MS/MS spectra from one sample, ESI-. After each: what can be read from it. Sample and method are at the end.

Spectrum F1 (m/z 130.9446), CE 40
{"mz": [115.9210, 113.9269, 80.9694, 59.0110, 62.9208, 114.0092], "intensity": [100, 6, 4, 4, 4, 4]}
Likely inorganic or metal-containing ion. A better scan would help confirm this. (p = 0.78). Observed at 973 s.

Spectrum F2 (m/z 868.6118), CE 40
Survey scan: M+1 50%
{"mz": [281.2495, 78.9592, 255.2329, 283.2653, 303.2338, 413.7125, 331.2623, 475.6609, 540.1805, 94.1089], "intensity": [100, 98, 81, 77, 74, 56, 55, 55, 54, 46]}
A weak lead: PC 38:4, C46H84NO8P, [M+CH3COO]-. A better scan would help confirm this. (p = 0.67). Observed at 973 s.
Annotated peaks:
  78.9592 = O3P-
  255.2329 = C16H31O2-
  281.2495 = C18H33O2-
  283.2653 = C18H35O2-
  303.2338 = C20H31O2-

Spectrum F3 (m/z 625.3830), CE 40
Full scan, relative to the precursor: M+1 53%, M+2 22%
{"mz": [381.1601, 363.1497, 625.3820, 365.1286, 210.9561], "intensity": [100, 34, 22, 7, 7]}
Ranked ion formulas (unconfirmed): C31H61O8S2- 0.83. The first would be C31H62O8S2 as [M-H]-. If C31H61O8S2-: peaks explained: 381.1601 C16H29O8S-, 365.1286 C15H25O8S-, 363.1497 C16H27O7S-, 210.9561 C4H3O8S-. Observed at 974 s.

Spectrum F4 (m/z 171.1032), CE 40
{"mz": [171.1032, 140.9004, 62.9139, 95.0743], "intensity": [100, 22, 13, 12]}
Tentative composition C9H15O3-. The spectrum may be mixed. Observed at 974 s.

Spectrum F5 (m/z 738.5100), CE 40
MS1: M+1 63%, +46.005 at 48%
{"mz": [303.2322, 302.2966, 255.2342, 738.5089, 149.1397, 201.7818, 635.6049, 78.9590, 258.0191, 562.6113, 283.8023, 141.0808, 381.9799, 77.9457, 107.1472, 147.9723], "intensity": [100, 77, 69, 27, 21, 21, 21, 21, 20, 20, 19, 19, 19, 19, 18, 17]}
Ion formula C41H73NO8P-; adduct and structure open. Observed at 974 s.

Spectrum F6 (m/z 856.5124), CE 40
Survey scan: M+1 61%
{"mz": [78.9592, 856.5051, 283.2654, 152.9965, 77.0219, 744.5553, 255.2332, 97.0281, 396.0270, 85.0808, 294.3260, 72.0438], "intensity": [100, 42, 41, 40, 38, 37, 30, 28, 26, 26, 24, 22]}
A weak lead: PS 42:9, C48H76NO10P, [M-H]-. A better scan would help confirm this. (p = 0.60). Observed at 974 s.
Annotated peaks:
  78.9592 = O3P-
  152.9965 = C3H6O5P-
  255.2332 = C16H31O2-
  283.2654 = C18H35O2-
  396.0270 = C16H13O10P-•

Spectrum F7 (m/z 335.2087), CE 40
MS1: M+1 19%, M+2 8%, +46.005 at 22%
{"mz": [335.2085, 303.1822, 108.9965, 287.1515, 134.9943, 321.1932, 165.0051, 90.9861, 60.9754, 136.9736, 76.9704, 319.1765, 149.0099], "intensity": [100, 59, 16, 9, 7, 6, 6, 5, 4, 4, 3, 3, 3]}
Precursor loses CH4O to 303.1822. Ranked ion formulas (unconfirmed): C16H31O7- 0.88. The first would be C16H32O7 as [M-H]-. If C16H31O7-: assigned ions: 321.1932 C15H29O7-, 319.1765 C15H27O7-, 303.1822 C15H27O6-, 287.1515 C14H23O6-, 165.0051 C4H5O7-, 149.0099 C4H5O6-, 136.9736 C2HO7-, 134.9943 C3H3O6-. Observed at 975 s.

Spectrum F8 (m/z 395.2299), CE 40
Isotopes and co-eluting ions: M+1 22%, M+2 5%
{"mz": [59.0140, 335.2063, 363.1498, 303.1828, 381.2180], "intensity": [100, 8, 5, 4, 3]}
Ranked ion formulas (unconfirmed): C18H35O9- 0.75. Observed at 975 s.

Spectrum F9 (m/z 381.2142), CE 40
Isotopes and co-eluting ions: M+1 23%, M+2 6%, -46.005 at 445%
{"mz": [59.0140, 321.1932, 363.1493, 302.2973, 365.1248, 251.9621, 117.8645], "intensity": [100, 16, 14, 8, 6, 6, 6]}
Precursor loses C2H4O2 to 321.1932. Ranked ion formulas (unconfirmed): C17H33O9- 0.61. If C17H33O9-: assigned ions: 321.1932 C15H29O7-, 59.0140 C2H3O2-. Observed at 975 s.

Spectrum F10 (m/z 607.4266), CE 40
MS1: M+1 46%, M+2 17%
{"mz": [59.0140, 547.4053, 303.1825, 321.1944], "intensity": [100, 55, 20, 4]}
Precursor loses C2H4O2 to 547.4053. Observed at 976 s.

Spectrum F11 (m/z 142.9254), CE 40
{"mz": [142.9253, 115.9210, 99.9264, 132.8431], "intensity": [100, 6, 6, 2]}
Tentative composition C3BrN2-. A better scan would help confirm this. Observed at 977 s.

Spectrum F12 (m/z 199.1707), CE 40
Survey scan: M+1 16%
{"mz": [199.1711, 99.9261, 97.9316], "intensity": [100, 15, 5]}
Ion formula C12H23O2-; adduct and structure open. Observed at 977 s.

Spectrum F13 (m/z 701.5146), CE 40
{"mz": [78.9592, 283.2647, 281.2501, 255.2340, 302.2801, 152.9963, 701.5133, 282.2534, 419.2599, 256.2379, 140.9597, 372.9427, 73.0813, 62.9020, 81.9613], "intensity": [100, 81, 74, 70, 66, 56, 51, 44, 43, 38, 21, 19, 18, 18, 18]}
Probably PA 36:1, C39H75O8P, as [M-H]-. (p = 0.75) The spectrum may be mixed. Observed at 977 s.
Annotated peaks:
  78.9592 = O3P-
  140.9597 = CH2O6P-
  152.9963 = C3H6O5P-
  255.2340 = C16H31O2-
  281.2501 = C18H33O2-
  283.2647 = C18H35O2-
  701.5133 = precursor

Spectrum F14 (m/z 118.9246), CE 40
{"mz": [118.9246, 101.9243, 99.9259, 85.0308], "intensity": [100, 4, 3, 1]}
Likely inorganic or metal-containing ion. A better scan would help confirm this. (p = 0.78). Observed at 977 s.

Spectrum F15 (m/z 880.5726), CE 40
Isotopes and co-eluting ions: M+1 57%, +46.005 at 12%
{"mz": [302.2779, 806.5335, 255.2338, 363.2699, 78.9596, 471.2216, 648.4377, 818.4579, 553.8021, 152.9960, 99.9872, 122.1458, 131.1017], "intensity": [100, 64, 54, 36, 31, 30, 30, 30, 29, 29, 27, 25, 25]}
Tentative composition C48H83NO11P-. Observed at 978 s.

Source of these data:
Species: Mus musculus
Instrument: Thermo Q Exactive HF hybrid Orbitrap
Preparation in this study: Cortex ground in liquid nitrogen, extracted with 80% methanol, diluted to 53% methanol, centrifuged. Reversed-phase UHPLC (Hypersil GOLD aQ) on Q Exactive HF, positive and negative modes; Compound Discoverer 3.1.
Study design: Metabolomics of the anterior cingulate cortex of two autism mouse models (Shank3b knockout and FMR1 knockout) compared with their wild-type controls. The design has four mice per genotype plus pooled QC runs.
This injection: genotype: FMR1 knockout; material: anterior cingulate cortex; chromatography: Reversed phase; Thermo Hypersil GOLD aQ (100 x 2.1mm,1.9um); treatment: KO
Project: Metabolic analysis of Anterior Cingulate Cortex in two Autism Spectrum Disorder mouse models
